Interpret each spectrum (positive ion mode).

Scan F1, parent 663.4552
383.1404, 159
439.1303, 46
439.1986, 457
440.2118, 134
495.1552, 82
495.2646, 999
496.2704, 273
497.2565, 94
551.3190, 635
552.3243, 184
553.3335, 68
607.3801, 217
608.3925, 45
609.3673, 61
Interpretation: The ion is C42H64O4P+. This scan alone may not settle the call. Retention 9.9 min.

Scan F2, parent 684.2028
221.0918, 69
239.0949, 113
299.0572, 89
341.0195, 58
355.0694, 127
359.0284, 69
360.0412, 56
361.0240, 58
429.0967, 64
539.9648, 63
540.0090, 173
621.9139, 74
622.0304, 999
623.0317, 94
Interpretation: Likely siloxane background ion. This scan alone may not settle the call. (p = 0.93). Retention 12.7 min.

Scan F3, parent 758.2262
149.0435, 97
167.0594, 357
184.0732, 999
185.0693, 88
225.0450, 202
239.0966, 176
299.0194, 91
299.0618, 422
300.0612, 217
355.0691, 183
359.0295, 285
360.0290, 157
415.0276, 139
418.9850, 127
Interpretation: Likely siloxane background ion. (p = 0.95). Retention 12.9 min.

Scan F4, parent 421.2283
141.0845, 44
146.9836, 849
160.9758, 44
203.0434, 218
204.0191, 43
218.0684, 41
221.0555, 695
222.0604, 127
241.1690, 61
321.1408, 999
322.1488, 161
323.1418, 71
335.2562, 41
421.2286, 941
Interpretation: Ion C18H39NaO7P+, likely [M+Na]+ of C18H39O7P; structure open. (p = 0.98). Retention 10.6 min.
Assigned peaks: m/z 421.2286 precursor; m/z 203.0434 C6H13NaO4P+
Ranked candidates for C18H39O7P [M+Na]+: Tri(butoxyethyl)phosphate, CCCCOCCOP(=O)(OCCOCCCC)OCCOCCCC (17%); something else (83%)

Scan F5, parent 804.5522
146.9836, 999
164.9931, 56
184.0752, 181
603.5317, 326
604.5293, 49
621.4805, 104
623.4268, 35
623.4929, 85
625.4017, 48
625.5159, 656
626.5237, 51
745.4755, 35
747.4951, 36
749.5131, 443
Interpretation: Ion formula probably C44H80NNaO8P+. (p = 0.68). Retention 9.4 min.
Assigned peaks: m/z 184.0752 C12H10NO+; m/z 164.9931 C2H7NaO5P+

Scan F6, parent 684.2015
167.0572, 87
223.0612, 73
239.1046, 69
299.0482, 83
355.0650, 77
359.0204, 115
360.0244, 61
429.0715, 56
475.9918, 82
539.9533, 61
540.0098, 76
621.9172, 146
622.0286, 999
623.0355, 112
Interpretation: Likely siloxane background ion. This scan alone may not settle the call. (p = 0.93). Retention 12.8 min.

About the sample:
Source given for the study: animalia
Acquired on: maXis
Preparation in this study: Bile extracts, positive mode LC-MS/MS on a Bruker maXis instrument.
Method: positive mode LC-MS/MS, maXis
Material: bile
Title: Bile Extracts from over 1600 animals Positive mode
Tags: Bile Acids, Animals, Bile Salts
Accession: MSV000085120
